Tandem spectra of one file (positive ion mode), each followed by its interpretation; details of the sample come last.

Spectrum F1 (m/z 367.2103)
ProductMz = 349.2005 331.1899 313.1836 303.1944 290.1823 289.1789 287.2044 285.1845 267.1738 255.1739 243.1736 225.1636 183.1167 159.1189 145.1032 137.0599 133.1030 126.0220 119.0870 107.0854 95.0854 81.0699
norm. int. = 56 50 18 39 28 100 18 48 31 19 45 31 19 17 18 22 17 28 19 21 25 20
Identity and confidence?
Neutral losses: H2O to 349.2005, 2 H2O to 331.1899, CH2O2 + H2O to 303.1944. Small ions: 107.0854 C8H11+, 95.0854 C7H11+, 81.0699 C6H9+. It comes off at 175 s.

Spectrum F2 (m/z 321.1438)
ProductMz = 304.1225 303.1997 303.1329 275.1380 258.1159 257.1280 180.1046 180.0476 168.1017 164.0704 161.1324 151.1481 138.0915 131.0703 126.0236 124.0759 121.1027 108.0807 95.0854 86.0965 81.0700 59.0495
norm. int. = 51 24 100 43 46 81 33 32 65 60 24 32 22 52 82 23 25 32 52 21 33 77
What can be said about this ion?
Neutral losses: H2O to 303.1329, CH2O2 to 275.1380, CH2O2 + H2O to 257.1280. Fragments: 303.1329 C16H19N2O4+, 257.1280 C15H17N2O2+, 168.1017 C9H14NO2+, 164.0704 C9H10NO2+, 95.0854 C7H11+, 59.0495 C3H7O+. Ion C16H21N2O5+, likely [M+H]+ of C16H20N2O5; structure open. (p = 0.72). It comes off at 175 s.

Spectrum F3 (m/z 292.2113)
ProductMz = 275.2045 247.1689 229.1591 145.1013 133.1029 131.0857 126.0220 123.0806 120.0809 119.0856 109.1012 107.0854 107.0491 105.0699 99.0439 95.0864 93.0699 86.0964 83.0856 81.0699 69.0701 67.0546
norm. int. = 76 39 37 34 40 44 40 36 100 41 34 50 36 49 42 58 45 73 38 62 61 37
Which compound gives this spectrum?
Tentative composition C14H30NO5+. Another ion of the same compound would help confirm this. (p = 0.63). It comes off at 175 s.

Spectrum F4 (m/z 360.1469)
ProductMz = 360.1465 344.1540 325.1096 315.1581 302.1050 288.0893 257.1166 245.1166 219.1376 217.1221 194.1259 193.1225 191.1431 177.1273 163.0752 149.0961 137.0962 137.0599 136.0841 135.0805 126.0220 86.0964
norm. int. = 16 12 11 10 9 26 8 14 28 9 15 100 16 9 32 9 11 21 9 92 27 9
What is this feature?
Neutral losses: H2O + NH3 to 325.1096. Ion C16H26NO6S+, likely [M+H]+ of C16H25NO6S; structure open. This scan alone may not settle the call. (p = 0.77). It comes off at 176 s.
Candidates for C16H25NO6S [M+H]+, with the chance of each: COc1cc(CCCCCCC(=O)NCCS(=O)(=O)O)ccc1O (in silico) 0.14 | other 0.86

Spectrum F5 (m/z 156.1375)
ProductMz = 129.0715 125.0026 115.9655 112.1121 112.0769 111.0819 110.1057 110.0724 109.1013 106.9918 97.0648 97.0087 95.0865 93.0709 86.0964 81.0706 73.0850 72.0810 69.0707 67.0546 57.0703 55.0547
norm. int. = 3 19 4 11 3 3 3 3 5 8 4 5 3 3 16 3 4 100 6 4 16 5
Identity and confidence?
Assigned ions: 112.1121 C7H14N+, 86.0964 C5H12N+, 72.0810 C4H10N+, 69.0707 C5H9+, 57.0703 C4H9+, 55.0547 C4H7+. Ion C9H18NO+, likely [M+H]+ of C9H17NO; structure open. (p = 0.87). It comes off at 177 s.

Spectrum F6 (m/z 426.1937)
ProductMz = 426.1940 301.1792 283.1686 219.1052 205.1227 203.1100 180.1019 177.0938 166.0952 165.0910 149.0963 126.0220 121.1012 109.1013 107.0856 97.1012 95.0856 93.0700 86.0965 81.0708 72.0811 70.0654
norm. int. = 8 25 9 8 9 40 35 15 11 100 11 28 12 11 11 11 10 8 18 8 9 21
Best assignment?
Tentative composition C21H32NO6S+. This scan alone may not settle the call. (p = 0.60). It comes off at 177 s.

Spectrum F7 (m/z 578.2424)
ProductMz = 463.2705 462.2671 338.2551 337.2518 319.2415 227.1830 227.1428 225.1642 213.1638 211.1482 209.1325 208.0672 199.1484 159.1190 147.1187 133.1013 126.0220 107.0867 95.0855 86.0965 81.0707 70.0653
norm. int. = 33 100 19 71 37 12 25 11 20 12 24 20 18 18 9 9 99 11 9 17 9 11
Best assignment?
Peaks explained: 337.2518 C24H33O+, 319.2415 C24H31+, 227.1428 C16H19O+, 126.0220 C2H8NO3S+. Tentatively 3-Sulfocholyltaurine, CC(CCC(=O)NCCS(=O)(=O)O)C1CCC2C3C(O)CC4CC(OS(=O)(=O)O)CCC4(C)C3CC(O)C12C or a related isomer (C26H45NO10S2, [M+H-H2O]+). Class: Steroids and steroid derivatives. (p = 0.52). It comes off at 178 s.
Candidates, with the chance of each: 3-Sulfocholyltaurine, CC(CCC(=O)NCCS(=O)(=O)O)C1CCC2C3C(O)CC4CC(OS(=O)(=O)O)CCC4(C)C3CC(O)C12C as [M+H-H2O]+ 0.20 | CC(CCC(=O)NCCS(=O)(=O)O)C1CCC2C3C(OS(=O)(=O)O)CC4CC(O)CCC4(C)C3CC(O)C12C as [M+H-H2O]+ 0.07 | CC(CCC(=O)NCCS(=O)(=O)O)C1CCC2C3C(O)C=C4CC(OS(=O)(=O)O)CCC4(C)C3CCC12C as [M+H]+ 0.06 | other 0.67

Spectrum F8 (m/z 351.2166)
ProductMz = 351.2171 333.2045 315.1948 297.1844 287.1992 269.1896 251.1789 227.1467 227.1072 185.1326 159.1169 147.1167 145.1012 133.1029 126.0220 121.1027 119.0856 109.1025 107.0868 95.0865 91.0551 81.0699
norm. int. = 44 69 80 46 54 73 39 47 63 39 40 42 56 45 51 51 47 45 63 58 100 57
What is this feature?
Neutral losses: H2O to 333.2045, 2 H2O to 315.1948, 3 H2O to 297.1844, CH2O2 + H2O to 287.1992. Small ions: 107.0868 C8H11+, 95.0865 C7H11+, 91.0551 C7H7+. It comes off at 178 s.

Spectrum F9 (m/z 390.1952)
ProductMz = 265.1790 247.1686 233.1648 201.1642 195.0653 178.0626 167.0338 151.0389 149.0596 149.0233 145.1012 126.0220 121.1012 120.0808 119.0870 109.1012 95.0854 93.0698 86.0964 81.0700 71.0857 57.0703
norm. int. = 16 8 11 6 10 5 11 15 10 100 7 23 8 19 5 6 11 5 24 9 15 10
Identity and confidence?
Small ions: 120.0808 C8H10N+, 86.0964 C5H12N+, 71.0857 C5H11+. It comes off at 179 s.

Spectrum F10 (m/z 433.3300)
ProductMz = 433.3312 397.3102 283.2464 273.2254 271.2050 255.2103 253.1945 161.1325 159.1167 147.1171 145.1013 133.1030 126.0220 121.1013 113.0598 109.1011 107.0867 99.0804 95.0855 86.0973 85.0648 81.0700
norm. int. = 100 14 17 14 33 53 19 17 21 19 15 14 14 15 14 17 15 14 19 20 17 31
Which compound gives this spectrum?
Neutral losses: 2 H2O to 397.3102. Small ions: 159.1167 C12H15+, 86.0973 C5H12N+, 81.0700 C6H9+. It comes off at 179 s.

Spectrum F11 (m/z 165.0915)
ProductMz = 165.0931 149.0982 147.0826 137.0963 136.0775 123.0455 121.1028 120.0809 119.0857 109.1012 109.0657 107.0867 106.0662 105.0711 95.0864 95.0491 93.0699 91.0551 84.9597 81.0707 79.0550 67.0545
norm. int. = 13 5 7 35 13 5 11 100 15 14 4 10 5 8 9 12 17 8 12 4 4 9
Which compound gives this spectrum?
Neutral losses: CO to 137.0963, CO2 to 121.1028, CH2O2 to 119.0857. Small ions: 120.0809 C8H10N+, 119.0857 C9H11+, 93.0699 C7H9+. It comes off at 180 s.

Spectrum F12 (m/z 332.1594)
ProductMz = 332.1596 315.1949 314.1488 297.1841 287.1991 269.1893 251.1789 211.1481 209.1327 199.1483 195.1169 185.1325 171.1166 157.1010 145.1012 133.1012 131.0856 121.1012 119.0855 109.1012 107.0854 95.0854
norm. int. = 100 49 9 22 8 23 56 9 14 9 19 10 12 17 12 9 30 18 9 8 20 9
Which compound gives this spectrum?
Neutral losses: H2O to 314.1488. Ion C17H22N3O4+, likely [M+H]+ of C17H21N3O4; structure open. This scan alone may not settle the call. (p = 0.76). It comes off at 182 s.
Candidates for C17H18N2O4 [M+NH4]+, with the chance of each: DMCM, CCc1c(C(=O)OC)ncc2[nH]c3cc(OC)c(OC)cc3c12 0.15 | other 0.85

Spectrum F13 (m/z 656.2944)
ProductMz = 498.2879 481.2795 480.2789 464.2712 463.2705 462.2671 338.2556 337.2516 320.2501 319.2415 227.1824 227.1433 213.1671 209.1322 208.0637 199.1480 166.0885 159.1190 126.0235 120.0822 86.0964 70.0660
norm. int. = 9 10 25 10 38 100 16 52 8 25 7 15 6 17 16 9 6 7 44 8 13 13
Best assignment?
Tentative composition C28H51N2O11S2+. The selected precursor is its M+1 isotope peak. (p = 0.56). It comes off at 183 s.

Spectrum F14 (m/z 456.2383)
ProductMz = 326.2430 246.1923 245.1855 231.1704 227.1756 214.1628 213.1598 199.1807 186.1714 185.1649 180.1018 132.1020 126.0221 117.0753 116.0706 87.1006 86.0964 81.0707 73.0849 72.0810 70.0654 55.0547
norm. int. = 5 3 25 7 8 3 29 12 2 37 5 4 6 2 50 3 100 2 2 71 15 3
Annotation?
Small ions: 116.0706 C5H10NO2+, 86.0964 C5H12N+, 72.0810 C4H10N+. It comes off at 183 s.

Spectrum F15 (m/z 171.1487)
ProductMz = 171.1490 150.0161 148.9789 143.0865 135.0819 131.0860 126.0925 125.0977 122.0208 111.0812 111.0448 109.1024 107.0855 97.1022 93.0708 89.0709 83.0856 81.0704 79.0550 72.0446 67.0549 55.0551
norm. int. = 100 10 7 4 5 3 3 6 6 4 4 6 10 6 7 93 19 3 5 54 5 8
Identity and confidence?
Fragments: 107.0855 C8H11+, 89.0709 C3H9N2O+, 83.0856 C6H11+, 72.0446 C3H6NO+. Tentatively 3-Cyclohexyl-1,1-dimethylurea, CN(C)C(=O)NC1CCCCC1 (C9H18N2O, [M+H]+). (p = 0.61). It comes off at 183 s.
Candidates for C9H18N2O [M+H]+, with the chance of each: 3-Cyclohexyl-1,1-dimethylurea, CN(C)C(=O)NC1CCCCC1 0.61 | other 0.39

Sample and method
Organism: Mus musculus
Instrument: Q-Exactive
Preparation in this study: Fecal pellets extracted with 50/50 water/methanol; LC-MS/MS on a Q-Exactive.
Cage: 3
Latitude and longitude as deposited: 32.84 N, 117.26 W
Time: collection 6
Dose: 8 weeks
Treatment: room air control
Genotype: LDLR knockout
Medium: high-fat diet
Extract: 50/50 water/methanol
Setting: On counter
Material: feces
Project: Mouse Fecal Metabolites
